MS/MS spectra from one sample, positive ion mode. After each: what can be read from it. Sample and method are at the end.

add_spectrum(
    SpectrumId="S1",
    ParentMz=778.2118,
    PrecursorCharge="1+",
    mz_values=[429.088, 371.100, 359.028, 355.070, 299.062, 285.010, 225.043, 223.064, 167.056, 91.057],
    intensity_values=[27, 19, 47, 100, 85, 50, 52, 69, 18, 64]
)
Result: Reads as siloxane background ion. Eluted at 11.7 min.

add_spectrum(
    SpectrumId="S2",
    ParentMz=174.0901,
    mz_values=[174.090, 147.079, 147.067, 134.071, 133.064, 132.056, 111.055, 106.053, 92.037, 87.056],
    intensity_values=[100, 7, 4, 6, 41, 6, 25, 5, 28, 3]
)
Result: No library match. No formula scored well. Precursor loses HCN to 147.079. By mass alone: 147.067 C7H7N4+, 134.071 C7H8N3+, 132.056 C7H6N3+. Eluted at 11.9 min.

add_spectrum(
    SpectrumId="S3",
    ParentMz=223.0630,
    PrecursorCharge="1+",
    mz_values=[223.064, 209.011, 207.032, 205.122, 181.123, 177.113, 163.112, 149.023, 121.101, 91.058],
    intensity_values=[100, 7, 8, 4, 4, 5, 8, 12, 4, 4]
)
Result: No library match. No formula scored well. Eluted at 11.3 min.

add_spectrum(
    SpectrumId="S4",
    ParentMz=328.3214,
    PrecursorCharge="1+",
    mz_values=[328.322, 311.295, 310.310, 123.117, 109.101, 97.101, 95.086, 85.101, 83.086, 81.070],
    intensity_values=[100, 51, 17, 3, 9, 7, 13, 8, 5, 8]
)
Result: Likely NAE 18:0, CCCCCCCCCCCCCCCCCC(=O)NCCO or a close isomer (C20H41NO2, [M+H]+). Likely class: Organonitrogen compounds. Eluted at 11.5 min.
Candidates for C20H41NO2 [M+H]+, with the chance of each: NAE 18:0, CCCCCCCCCCCCCCCCCC(=O)NCCO (0.82) | none of these (0.18)
Fragment ions: 81.070 C6H9+ | 83.086 C6H11+ | 85.101 C6H13+ | 95.086 C7H11+ | 97.101 C7H13+ | 109.101 C8H13+ | 123.117 C9H15+ | 310.310 C20H40NO+ (loss of H2O) | 311.295 C20H39O2+ (loss of NH3) | 328.322 precursor

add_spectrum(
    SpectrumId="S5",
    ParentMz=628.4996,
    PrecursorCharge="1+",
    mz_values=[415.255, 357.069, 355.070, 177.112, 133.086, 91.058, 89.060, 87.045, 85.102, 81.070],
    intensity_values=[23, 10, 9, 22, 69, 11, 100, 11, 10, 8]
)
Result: [M+NH4]+ of C32H66O10; a weak lead is CCCCCCCCCCCCCCOCCOCCOCCOCCOCCOCCOCCOCCOCCO or something close to it. Likely class: Organooxygen compounds. Eluted at 11.4 min.
Candidates for C32H66O10 [M+NH4]+, with the chance of each: CCCCCCCCCCCCCCOCCOCCOCCOCCOCCOCCOCCOCCOCCO (0.59) | none of these (0.41)
Fragment ions: 81.070 C6H9+ | 85.102 C6H13+ | 87.045 C4H7O2+ | 89.060 C4H9O2+ | 133.086 C6H13O3+ | 177.112 C8H17O4+ | 415.255 C18H39O10+

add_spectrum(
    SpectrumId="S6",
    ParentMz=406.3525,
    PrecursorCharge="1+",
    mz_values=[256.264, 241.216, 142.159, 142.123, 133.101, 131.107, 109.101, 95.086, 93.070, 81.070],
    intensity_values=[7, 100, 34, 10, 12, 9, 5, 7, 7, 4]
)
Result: Tentative composition C22H48NO5+. Much of the strong signal is not assigned to this ion. Eluted at 11.7 min.

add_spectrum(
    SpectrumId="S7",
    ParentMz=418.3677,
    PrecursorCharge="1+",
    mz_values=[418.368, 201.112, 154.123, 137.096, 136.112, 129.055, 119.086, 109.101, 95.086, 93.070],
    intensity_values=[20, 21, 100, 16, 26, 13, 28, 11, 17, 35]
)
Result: Tentative composition C27H48NO2+. Eluted at 11.8 min.
Fragment ions: 93.070 C7H9+ | 95.086 C7H11+ | 109.101 C8H13+ | 119.086 C9H11+ | 136.112 C9H14N+ | 137.096 C9H13O+ | 154.123 C9H16NO+ | 418.368 precursor

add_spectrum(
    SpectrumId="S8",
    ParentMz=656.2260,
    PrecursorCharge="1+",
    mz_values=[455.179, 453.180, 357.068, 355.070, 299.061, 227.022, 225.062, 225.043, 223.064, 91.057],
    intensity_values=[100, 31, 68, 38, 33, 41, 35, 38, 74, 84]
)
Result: Reads as siloxane background ion. This scan alone may not settle the call. Eluted at 11.6 min.

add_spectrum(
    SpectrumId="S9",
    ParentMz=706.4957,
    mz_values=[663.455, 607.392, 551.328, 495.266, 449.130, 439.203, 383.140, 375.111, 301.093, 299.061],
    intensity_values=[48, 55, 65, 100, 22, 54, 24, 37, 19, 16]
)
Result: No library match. No formula scored well. Eluted at 11.9 min.

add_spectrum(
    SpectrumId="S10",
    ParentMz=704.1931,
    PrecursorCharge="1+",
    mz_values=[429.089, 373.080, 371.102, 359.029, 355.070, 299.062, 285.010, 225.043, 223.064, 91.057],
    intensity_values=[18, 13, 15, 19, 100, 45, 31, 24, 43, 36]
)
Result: Reads as siloxane background ion. Eluted at 11.4 min.

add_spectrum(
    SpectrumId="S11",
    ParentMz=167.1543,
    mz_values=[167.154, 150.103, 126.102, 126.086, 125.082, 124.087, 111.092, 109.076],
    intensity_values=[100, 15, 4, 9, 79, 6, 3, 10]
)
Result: Tentative composition C10H19N2+. The call may need more than this one scan. Eluted at 11.9 min.

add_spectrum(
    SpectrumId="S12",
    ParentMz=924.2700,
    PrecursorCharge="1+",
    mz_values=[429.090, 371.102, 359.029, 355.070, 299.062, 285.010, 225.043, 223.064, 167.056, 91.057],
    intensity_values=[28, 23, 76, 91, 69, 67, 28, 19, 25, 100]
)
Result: Reads as siloxane background ion. Eluted at 12.0 min.

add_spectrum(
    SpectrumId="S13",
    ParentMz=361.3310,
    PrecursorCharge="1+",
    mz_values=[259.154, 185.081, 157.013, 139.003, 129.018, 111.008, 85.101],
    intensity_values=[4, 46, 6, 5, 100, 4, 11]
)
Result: Ion C21H45O4+, likely [M+H]+ of C21H44O4; structure open. Eluted at 11.7 min.

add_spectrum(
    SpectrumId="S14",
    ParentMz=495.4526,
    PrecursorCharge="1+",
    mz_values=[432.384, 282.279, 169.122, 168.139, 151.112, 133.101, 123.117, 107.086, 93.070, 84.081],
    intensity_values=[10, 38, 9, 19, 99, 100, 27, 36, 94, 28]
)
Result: Tentative composition C30H59N2O3+. Another ion of the same compound would help confirm this. Eluted at 11.5 min.
Fragment ions: 84.081 C5H10N+ | 93.070 C7H9+ | 107.086 C8H11+ | 123.117 C9H15+ | 133.101 C10H13+ | 151.112 C10H15O+ | 168.139 C10H18NO+ | 169.122 C10H17O2+ | 282.279 C18H36NO+ | 432.384 C28H50NO2+ (loss of C2H9NO)

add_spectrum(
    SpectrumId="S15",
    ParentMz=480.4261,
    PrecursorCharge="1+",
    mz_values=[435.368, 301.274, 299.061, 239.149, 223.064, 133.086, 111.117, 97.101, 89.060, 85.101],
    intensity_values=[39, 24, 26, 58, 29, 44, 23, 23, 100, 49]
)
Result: [M+NH4]+ of C26H54O6; a weak lead is 2-[2-[2-[2-(2-hexadecoxyethoxy)ethoxy]ethoxy]ethoxy]ethanol, CCCCCCCCCCCCCCCCOCCOCCOCCOCCOCCO or something close to it. Likely class: Organooxygen compounds. Eluted at 11.3 min.
Candidates for C26H54O6 [M+NH4]+, with the chance of each: 2-[2-[2-[2-(2-hexadecoxyethoxy)ethoxy]ethoxy]ethoxy]ethanol, CCCCCCCCCCCCCCCCOCCOCCOCCOCCOCCO (0.27) | none of these (0.73)
Fragment ions: 85.101 C6H13+ | 97.101 C7H13+ | 111.117 C8H15+ | 239.149 C10H23O6+ | 435.368 C24H51O6+ (loss of C2H7N)

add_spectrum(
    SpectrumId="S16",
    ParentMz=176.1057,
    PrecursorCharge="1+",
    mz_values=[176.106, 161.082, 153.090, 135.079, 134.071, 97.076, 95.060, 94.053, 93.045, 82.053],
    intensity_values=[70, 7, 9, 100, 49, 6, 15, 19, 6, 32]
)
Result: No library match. No formula scored well. By mass alone: 161.082 C8H9N4+, 134.071 C7H8N3+. Eluted at 11.9 min.

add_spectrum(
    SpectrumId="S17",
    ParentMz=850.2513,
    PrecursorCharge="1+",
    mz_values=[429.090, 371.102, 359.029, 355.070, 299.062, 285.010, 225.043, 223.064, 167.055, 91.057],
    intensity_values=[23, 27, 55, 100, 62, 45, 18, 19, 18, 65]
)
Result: Reads as siloxane background ion. Eluted at 12.0 min.

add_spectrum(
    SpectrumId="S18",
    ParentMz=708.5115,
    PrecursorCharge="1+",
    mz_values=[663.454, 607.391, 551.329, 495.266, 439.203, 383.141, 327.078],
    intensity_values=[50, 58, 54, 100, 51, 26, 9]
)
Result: Reads as siloxane background ion. This scan alone may not settle the call. Eluted at 11.7 min.

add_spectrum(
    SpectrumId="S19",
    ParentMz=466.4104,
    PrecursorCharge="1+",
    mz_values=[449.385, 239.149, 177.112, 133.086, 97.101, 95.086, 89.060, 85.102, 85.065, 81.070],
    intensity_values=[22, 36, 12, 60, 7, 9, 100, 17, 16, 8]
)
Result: [M+NH4]+ of C25H52O6; a weak lead is CCCCCCCCCCCCCCCOCCOCCOCCOCCOCCO or something close to it. Likely class: Organooxygen compounds. Eluted at 11.7 min.
Candidates for C25H52O6 [M+NH4]+, with the chance of each: CCCCCCCCCCCCCCCOCCOCCOCCOCCOCCO (0.51) | none of these (0.49)
Fragment ions: 81.070 C6H9+ | 85.065 C5H9O+ | 85.102 C6H13+ | 95.086 C7H11+ | 97.101 C7H13+ | 239.149 C10H23O6+

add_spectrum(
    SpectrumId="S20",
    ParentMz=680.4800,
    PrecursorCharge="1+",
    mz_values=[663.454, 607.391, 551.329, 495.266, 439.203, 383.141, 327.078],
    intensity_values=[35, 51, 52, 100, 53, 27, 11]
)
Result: Likely Tris(2,4-di-tert-butylphenyl)phosphate, CC(C)(C)c1ccc(OP(=O)(Oc2ccc(C(C)(C)C)cc2C(C)(C)C)Oc2ccc(C(C)(C)C)cc2C(C)(C)C)c(C(C)(C)C)c1 (C42H63O4P, [M+NH4]+). Likely class: Organic phosphoric acids and derivatives. Eluted at 11.8 min.
Candidates for C42H63O4P [M+NH4]+, with the chance of each: Tris(2,4-di-tert-butylphenyl)phosphate, CC(C)(C)c1ccc(OP(=O)(Oc2ccc(C(C)(C)C)cc2C(C)(C)C)Oc2ccc(C(C)(C)C)cc2C(C)(C)C)c(C(C)(C)C)c1 (0.84) | none of these (0.16)
Fragment ions: 327.078 C18H16O4P+ | 383.141 C22H24O4P+ | 439.203 C26H32O4P+ | 495.266 C30H40O4P+ | 551.329 C34H48O4P+ | 607.391 C38H56O4P+ (loss of C4H11N) | 663.454 C42H64O4P+ (loss of NH3)

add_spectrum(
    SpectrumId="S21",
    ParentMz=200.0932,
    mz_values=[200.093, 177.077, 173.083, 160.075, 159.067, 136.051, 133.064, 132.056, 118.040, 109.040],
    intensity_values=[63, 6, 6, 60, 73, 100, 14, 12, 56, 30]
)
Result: Ion formula C10H10N5+; adduct and structure open. Eluted at 12.1 min.
Fragment ions: 118.040 C6H4N3+ (loss of C4H6N2) | 132.056 C7H6N3+ (loss of C3H4N2) | 133.064 C7H7N3+• | 159.067 C8H7N4+ (loss of C2H3N) | 160.075 C8H8N4+• | 173.083 C9H9N4+ (loss of HCN) | 200.093 precursor

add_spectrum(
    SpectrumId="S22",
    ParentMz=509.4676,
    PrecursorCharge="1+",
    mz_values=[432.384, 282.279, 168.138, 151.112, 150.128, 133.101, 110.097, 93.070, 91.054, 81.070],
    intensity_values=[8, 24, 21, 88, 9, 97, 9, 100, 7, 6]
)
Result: Tentative composition C31H61N2O3+. Another ion of the same compound would help confirm this. Eluted at 11.8 min.
Fragment ions: 81.070 C6H9+ | 91.054 C7H7+ | 93.070 C7H9+ | 110.097 C7H12N+ | 133.101 C10H13+ | 150.128 C10H16N+ | 151.112 C10H15O+ | 168.138 C10H18NO+ | 282.279 C18H36NO+ | 432.384 C28H50NO2+ (loss of C3H11NO)

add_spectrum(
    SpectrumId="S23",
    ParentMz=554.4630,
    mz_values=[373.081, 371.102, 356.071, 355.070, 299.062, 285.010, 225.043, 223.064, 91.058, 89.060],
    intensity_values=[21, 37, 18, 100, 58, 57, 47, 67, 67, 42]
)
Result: Reads as siloxane background ion. Eluted at 11.5 min.

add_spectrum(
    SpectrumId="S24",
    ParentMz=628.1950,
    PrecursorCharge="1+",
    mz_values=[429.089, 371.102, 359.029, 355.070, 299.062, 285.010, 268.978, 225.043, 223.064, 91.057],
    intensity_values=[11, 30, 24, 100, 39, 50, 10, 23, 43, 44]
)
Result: Reads as siloxane background ion. Eluted at 11.6 min.

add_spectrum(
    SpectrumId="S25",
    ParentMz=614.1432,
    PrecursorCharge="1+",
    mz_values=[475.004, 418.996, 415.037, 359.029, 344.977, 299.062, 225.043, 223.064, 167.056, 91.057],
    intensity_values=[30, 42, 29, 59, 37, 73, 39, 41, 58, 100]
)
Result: Reads as siloxane background ion. Eluted at 11.6 min.

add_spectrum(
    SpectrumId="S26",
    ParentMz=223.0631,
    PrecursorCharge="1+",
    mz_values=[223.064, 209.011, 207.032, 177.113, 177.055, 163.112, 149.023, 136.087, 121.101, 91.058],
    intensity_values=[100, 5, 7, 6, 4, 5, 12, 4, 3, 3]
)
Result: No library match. No formula scored well. Eluted at 11.6 min.

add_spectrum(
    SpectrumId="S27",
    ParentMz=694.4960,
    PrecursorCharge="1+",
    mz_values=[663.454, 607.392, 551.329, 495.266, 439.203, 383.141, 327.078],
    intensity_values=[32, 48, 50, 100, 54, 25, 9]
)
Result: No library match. Tentative formulas, best first: C43H69NO4P+, score 0.18. Precursor loses CH5N to 663.454. Eluted at 11.7 min.

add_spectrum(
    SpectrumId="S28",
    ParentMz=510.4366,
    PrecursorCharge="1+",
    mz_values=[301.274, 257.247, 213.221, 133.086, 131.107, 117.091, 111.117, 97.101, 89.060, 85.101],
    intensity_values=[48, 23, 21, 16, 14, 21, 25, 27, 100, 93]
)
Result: [M+NH4]+ of C27H56O7; a weak lead is CCCCCCCCCCCCCCCOCCOCCOCCOCCOCCOCCO or something close to it. Likely class: Organooxygen compounds. Eluted at 11.5 min.
Fragment ions: 85.101 C6H13+ | 97.101 C7H13+ | 111.117 C8H15+ | 117.091 C6H13O2+ | 131.107 C7H15O2+ | 213.221 C14H29O+

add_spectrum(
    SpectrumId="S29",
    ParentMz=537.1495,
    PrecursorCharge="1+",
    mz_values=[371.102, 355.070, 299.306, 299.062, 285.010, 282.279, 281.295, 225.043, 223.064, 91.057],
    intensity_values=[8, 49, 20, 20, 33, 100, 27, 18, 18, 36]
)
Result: Reads as siloxane background ion. Eluted at 11.3 min.

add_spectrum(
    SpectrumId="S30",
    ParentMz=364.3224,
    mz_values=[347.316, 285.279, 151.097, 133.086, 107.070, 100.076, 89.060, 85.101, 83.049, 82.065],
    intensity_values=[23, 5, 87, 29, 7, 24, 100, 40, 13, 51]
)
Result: Tentative composition C23H42NO2+. This scan alone may not settle the call. Eluted at 11.5 min.
Fragment ions: 82.065 C5H8N+ | 83.049 C5H7O+ | 85.101 C6H13+ | 100.076 C5H10NO+ | 285.279 C18H37O2+ (loss of C5H5N)

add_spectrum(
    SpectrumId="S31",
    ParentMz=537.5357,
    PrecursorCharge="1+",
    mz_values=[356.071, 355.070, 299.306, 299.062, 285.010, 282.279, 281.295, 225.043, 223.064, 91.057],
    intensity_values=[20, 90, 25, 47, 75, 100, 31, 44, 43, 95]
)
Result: [M+H]+ of C34H68N2O2; a weak lead is N-[2-(hexadecanoylamino)ethyl]hexadecanamide, CCCCCCCCCCCCCCCC(=O)NCCNC(=O)CCCCCCCCCCCCCCC or something close to it. Much of the strong signal is not assigned to this ion. Eluted at 11.2 min.

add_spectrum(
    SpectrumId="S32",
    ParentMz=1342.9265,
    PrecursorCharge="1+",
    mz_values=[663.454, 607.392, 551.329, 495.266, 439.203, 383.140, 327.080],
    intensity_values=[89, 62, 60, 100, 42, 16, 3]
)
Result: Ion formula C84H130NO8P2+; adduct and structure open. Another ion of the same compound would help confirm this. Much of the strong signal is not assigned to this ion. Eluted at 11.8 min.

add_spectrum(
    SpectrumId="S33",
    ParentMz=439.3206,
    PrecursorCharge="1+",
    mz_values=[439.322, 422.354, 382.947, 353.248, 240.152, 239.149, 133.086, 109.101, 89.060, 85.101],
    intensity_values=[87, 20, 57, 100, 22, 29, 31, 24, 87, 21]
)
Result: Tentative composition C29H43O3+. Eluted at 11.3 min.
Fragment ions: 85.101 C6H13+ | 109.101 C8H13+ | 353.248 C24H33O2+ (loss of C5H10O) | 439.322 precursor

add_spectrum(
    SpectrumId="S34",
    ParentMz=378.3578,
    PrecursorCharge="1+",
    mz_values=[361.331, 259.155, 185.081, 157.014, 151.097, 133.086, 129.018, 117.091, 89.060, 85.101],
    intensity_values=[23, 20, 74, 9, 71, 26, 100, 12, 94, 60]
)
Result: Ion C21H48NO4+, likely [M+NH4]+ of C21H44O4; structure open. Likely class: Organooxygen compounds. Eluted at 11.7 min.
Candidates for C21H44O4 [M+NH4]+, with the chance of each: 2-[2-(2-pentadecoxyethoxy)ethoxy]ethanol, CCCCCCCCCCCCCCCOCCOCCOCCO (0.46) | none of these (0.54)
Fragment ions: 85.101 C6H13+ | 117.091 C6H13O2+ | 151.097 C6H15O4+ | 361.331 C21H45O4+ (loss of NH3)

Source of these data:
Source given for the study: environmental samples
Instrument: Q Exactive
Study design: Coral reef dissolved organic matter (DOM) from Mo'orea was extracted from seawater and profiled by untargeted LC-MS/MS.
Material: seawater DOM (PPL extract)
Setting: coral reef, Mo'orea
Method: Q Exactive LC-MS/MS, PPL extract
Title: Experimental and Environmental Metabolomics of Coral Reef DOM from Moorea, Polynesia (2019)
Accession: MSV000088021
